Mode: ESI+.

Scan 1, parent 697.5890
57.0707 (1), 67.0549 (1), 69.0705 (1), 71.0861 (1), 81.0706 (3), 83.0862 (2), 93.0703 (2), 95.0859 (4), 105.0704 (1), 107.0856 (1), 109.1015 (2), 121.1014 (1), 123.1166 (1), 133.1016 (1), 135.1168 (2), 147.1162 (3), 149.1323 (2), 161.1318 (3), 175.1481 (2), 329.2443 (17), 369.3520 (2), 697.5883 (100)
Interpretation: Composition C47H78NaO2+; not identified further. It comes off at 19.1 min.

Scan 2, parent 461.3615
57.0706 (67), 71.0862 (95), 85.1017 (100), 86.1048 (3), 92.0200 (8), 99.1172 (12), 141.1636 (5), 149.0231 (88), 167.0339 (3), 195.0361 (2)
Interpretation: Tentatively CC(C)CCCCCCCCOC(=O)c1ccccc1C(=O)OCCCCCCCC(C)C or a related isomer (C29H48O4, [M+H]+). Likely class: Benzene and substituted derivatives. It comes off at 19.1 min.
Assigned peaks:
  m/z 149.0231 C8H5O3+
  m/z 141.1636 C10H21+
  m/z 99.1172 C7H15+
  m/z 85.1017 C6H13+
  m/z 71.0862 C5H11+
  m/z 57.0706 C4H9+
Candidates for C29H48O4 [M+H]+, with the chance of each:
  CC(C)CCCCCCCCOC(=O)c1ccccc1C(=O)OCCCCCCCC(C)C 0.16
  1-O-decyl 2-O-undecyl benzene-1,2-dicarboxylate, CCCCCCCCCCCOC(=O)c1ccccc1C(=O)OCCCCCCCCCC 0.08
  CC(C)CCCCCCCCCCOC(=O)c1ccccc1C(=O)OCCCCCC(C)C 0.05
  1-O-decyl 2-O-(9-methyldecyl) benzene-1,2-dicarboxylate, CCCCCCCCCCOC(=O)c1ccccc1C(=O)OCCCCCCCCC(C)C 0.04
  2-O-(8-methylnonyl) 1-O-undecyl benzene-1,2-dicarboxylate, CCCCCCCCCCCOC(=O)c1ccccc1C(=O)OCCCCCCCC(C)C 0.03
  none of these 0.64

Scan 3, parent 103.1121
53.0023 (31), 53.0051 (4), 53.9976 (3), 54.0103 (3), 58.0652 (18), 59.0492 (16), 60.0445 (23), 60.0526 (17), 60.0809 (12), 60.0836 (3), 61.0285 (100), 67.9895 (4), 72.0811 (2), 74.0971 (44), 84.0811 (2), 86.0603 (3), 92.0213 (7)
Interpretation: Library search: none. No confident formula. Fragments with one fitting formula: 74.0971 C4H12N+, 60.0809 C3H10N+, 59.0492 C3H7O+, 58.0652 C3H8N+. It comes off at 19.1 min.

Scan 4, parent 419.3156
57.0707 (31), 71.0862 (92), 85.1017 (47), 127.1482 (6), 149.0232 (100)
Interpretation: C26H43O4+; most likely C26H42O4 as [M+H]+. No structure assigned. Likely class: Benzene and substituted derivatives. It comes off at 19.1 min.
Assigned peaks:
  m/z 149.0232 C8H5O3+
  m/z 127.1482 C9H19+
  m/z 85.1017 C6H13+
  m/z 71.0862 C5H11+
  m/z 57.0707 C4H9+
Candidates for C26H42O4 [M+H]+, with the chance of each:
  Diisononyl phthalate, CC(C)CCCCCCOC(=O)c1ccccc1C(=O)OCCCCCCC(C)C 0.30
  Bis(3,5,5-trimethylhexyl) phthalate, CC(CCOC(=O)c1ccccc1C(=O)OCCC(C)CC(C)(C)C)CC(C)(C)C 0.05
  bis(2,4-dimethylheptyl) benzene-1,2-dicarboxylate, CCCC(C)CC(C)COC(=O)c1ccccc1C(=O)OCC(C)CC(C)CCC 0.03
  none of these 0.62

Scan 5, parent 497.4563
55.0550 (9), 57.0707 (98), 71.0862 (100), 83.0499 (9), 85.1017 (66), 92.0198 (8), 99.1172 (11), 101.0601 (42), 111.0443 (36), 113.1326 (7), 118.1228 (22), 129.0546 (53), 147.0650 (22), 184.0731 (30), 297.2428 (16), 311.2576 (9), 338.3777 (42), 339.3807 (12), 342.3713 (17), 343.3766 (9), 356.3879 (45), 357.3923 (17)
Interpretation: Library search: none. No confident formula. Fragments with one fitting formula: 129.0546 C6H9O3+, 118.1228 C6H16NO+, 113.1326 C8H17+, 111.0443 C6H7O2+, 101.0601 C5H9O2+, 99.1172 C7H15+, 85.1017 C6H13+, 83.0499 C5H7O+, 71.0862 C5H11+. It comes off at 19.2 min.

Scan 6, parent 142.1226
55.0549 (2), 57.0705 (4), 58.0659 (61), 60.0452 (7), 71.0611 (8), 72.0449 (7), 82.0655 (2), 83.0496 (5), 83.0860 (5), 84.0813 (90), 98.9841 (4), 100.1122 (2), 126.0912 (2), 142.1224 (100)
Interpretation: C8H16NO+; most likely C8H15NO as [M+H]+. No structure assigned. It comes off at 19.2 min.
Assigned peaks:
  m/z 142.1224 C8H16NO+ precursor
  m/z 84.0813 C5H10N+
  m/z 83.0860 C6H11+
  m/z 83.0496 C5H7O+
  m/z 72.0449 C3H6NO+
  m/z 60.0452 C2H6NO+
  m/z 58.0659 C3H8N+
  m/z 57.0705 C4H9+

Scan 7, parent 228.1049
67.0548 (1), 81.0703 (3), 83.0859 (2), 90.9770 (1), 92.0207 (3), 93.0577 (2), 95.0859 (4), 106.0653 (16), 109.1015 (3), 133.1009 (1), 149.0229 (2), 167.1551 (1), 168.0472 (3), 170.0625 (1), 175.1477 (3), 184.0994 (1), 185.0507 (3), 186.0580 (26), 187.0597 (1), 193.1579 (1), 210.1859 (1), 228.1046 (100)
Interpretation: Ion formula probably C11H18NO2S+. This spectrum alone may not be enough to confirm it. It comes off at 19.2 min.
Assigned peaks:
  m/z 228.1046 C11H18NO2S+ precursor
  m/z 186.0580 C8H12NO2S+
  m/z 185.0507 C8H11NO2S+•
  m/z 109.1015 C8H13+
  m/z 106.0653 C7H8N+
  m/z 95.0859 C7H11+
  m/z 83.0859 C6H11+
  m/z 81.0703 C6H9+

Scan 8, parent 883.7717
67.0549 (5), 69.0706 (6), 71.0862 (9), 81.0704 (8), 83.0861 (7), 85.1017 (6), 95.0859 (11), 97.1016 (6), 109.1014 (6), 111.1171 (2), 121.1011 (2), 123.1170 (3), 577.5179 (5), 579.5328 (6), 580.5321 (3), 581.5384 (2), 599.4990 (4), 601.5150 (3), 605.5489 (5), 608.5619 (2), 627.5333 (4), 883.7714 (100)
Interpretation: C55H104NaO6+; most likely C55H104O6 as [M+Na]+. No structure assigned. Likely class: Glycerolipids. It comes off at 19.2 min.
Assigned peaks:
  m/z 883.7714 C55H104NaO6+ precursor
  m/z 627.5333 C39H72NaO4+
  m/z 605.5489 C37H74NaO4+
  m/z 579.5328 C35H72NaO4+
  m/z 577.5179 C35H70NaO4+
  m/z 123.1170 C9H15+
  m/z 121.1011 C9H13+
  m/z 111.1171 C8H15+
  m/z 109.1014 C8H13+
  m/z 97.1016 C7H13+
  m/z 95.0859 C7H11+
  m/z 85.1017 C6H13+
  m/z 83.0861 C6H11+
  m/z 81.0704 C6H9+
  m/z 71.0862 C5H11+
  m/z 69.0706 C5H9+
  m/z 67.0549 C5H7+

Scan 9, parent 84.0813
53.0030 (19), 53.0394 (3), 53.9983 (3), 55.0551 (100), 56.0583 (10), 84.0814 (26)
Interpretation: Ion formula probably C5H10N+. It comes off at 19.2 min.
Assigned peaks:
  m/z 84.0814 C5H10N+ precursor
  m/z 55.0551 C4H7+

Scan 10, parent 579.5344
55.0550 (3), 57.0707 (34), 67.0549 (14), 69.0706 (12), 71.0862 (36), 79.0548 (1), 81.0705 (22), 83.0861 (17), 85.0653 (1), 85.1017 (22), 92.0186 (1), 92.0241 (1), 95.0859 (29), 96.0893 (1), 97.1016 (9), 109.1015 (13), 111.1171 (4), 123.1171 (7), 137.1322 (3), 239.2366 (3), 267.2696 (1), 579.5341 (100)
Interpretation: C37H71O4+; most likely C37H72O5 as [M+H-H2O]+. No structure assigned. Likely class: Glycerolipids. It comes off at 19.2 min.
Assigned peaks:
  m/z 579.5341 C37H71O4+ precursor
  m/z 239.2366 C16H31O+
  m/z 137.1322 C10H17+
  m/z 123.1171 C9H15+
  m/z 111.1171 C8H15+
  m/z 109.1015 C8H13+
  m/z 97.1016 C7H13+
  m/z 95.0859 C7H11+
  m/z 85.1017 C6H13+
  m/z 83.0861 C6H11+
  m/z 81.0705 C6H9+
  m/z 71.0862 C5H11+
  m/z 69.0706 C5H9+
  m/z 67.0549 C5H7+
  m/z 57.0707 C4H9+
  m/z 55.0550 C4H7+

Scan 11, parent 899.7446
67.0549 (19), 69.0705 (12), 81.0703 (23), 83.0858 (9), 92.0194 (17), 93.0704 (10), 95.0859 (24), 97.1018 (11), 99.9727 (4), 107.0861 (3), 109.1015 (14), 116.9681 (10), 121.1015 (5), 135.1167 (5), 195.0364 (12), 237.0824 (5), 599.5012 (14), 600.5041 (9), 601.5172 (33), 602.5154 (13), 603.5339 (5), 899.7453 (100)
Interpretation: Composition C55H104KO6+; not identified further. Likely class: Glycerolipids. Another ion of the same compound would help confirm this. It comes off at 19.2 min.
Assigned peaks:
  m/z 899.7453 C55H104KO6+ precursor
  m/z 135.1167 C10H15+
  m/z 121.1015 C9H13+
  m/z 109.1015 C8H13+
  m/z 107.0861 C8H11+
  m/z 97.1018 C7H13+
  m/z 95.0859 C7H11+
  m/z 93.0704 C7H9+
  m/z 83.0858 C6H11+
  m/z 81.0703 C6H9+
  m/z 69.0705 C5H9+
  m/z 67.0549 C5H7+

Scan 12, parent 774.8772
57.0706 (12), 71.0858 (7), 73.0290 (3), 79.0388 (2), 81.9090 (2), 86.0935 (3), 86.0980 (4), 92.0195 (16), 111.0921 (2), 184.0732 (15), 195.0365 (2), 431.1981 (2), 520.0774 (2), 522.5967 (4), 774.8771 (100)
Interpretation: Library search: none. No confident formula. Fragments with one fitting formula: 111.0921 C6H11N2+, 79.0388 C2H7O3+, 73.0290 C3H5O2+, 71.0858 C5H11+. It comes off at 19.2 min.

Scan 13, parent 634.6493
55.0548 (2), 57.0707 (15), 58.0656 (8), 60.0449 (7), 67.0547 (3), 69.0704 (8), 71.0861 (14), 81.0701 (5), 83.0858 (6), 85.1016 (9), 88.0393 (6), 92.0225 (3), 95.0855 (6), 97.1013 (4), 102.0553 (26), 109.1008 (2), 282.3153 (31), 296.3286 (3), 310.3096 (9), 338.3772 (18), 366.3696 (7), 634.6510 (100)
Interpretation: Ion formula probably C42H84NO2+. It comes off at 19.3 min.
Assigned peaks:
  m/z 634.6510 C42H84NO2+ precursor
  m/z 282.3153 C19H40N+
  m/z 109.1008 C8H13+
  m/z 102.0553 C4H8NO2+
  m/z 97.1013 C7H13+
  m/z 95.0855 C7H11+
  m/z 88.0393 C3H6NO2+
  m/z 85.1016 C6H13+
  m/z 83.0858 C6H11+
  m/z 81.0701 C6H9+
  m/z 71.0861 C5H11+
  m/z 69.0704 C5H9+
  m/z 67.0547 C5H7+
  m/z 60.0449 C2H6NO+
  m/z 58.0656 C3H8N+
  m/z 57.0707 C4H9+
  m/z 55.0548 C4H7+

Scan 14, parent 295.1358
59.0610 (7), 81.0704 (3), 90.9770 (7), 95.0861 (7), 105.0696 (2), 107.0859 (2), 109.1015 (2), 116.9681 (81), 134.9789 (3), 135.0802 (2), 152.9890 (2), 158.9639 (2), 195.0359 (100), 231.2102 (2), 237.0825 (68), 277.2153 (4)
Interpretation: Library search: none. No confident formula. Fragments with one fitting formula: 95.0861 C7H11+, 59.0610 C2H7N2+. It comes off at 19.3 min.

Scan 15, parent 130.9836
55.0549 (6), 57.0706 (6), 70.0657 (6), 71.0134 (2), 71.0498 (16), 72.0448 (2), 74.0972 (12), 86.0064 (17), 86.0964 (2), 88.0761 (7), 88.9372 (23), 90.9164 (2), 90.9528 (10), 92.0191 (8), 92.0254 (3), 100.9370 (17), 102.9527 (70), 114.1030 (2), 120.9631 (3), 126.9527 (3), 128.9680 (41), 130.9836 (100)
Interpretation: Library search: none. No confident formula. Losses from the precursor: C2H4 to 102.9527, C3H6 to 88.9372. It comes off at 19.3 min.

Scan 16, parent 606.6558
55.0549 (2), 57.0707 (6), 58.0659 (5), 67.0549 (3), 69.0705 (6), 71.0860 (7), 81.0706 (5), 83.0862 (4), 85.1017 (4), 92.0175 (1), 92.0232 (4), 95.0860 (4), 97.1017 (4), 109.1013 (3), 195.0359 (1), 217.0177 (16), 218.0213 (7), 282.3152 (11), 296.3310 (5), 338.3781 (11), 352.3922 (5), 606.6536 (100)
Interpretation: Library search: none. No confident formula. Fragments with one fitting formula: 109.1013 C8H13+, 97.1017 C7H13+, 95.0860 C7H11+, 85.1017 C6H13+, 83.0862 C6H11+, 81.0706 C6H9+, 71.0860 C5H11+, 69.0705 C5H9+, 67.0549 C5H7+. It comes off at 19.3 min.

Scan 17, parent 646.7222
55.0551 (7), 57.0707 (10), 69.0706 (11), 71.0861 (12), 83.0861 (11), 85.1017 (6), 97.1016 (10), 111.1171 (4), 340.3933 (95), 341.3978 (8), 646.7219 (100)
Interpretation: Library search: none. No confident formula. Fragments with one fitting formula: 97.1016 C7H13+, 85.1017 C6H13+, 83.0861 C6H11+, 71.0861 C5H11+, 69.0706 C5H9+. It comes off at 19.3 min.

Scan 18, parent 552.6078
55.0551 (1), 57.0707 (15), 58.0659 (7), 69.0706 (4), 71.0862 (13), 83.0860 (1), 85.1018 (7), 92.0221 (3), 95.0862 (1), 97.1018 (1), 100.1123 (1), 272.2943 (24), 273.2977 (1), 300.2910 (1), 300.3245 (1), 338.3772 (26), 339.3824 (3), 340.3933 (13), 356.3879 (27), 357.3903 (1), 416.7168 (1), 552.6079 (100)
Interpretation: C37H78NO+; most likely C37H78NO as [M]+. No structure assigned. It comes off at 19.3 min.

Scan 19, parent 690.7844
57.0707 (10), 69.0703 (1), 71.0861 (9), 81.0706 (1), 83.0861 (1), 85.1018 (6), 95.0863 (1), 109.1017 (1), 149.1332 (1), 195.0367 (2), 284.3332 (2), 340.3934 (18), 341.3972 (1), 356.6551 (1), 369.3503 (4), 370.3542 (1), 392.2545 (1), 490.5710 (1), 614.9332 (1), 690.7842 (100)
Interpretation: Ion formula probably C48H100N+. It comes off at 19.4 min.

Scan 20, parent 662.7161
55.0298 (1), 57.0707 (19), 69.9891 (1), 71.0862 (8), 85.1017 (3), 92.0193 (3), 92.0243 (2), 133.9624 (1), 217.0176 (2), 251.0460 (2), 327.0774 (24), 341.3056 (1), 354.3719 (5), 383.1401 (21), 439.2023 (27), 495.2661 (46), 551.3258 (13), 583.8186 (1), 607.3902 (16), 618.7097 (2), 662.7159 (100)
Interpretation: Ion formula probably C45H92NO+. This scan alone may not settle the call. It comes off at 19.4 min.

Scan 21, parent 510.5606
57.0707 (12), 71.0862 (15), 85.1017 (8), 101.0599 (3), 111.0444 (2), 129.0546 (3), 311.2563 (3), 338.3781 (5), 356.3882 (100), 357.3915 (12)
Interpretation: Composition C34H72NO+; not identified further. It comes off at 19.4 min.

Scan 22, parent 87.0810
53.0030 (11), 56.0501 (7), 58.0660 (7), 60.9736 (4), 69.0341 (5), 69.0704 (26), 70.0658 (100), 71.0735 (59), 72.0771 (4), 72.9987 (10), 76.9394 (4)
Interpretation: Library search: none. No confident formula. Losses from the precursor: H2O to 69.0704. Fragments with one fitting formula: 69.0704 C5H9+, 56.0501 C3H6N+. It comes off at 19.4 min.

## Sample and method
Species: Homo sapiens
Instrument: Q-Exactive MS
Study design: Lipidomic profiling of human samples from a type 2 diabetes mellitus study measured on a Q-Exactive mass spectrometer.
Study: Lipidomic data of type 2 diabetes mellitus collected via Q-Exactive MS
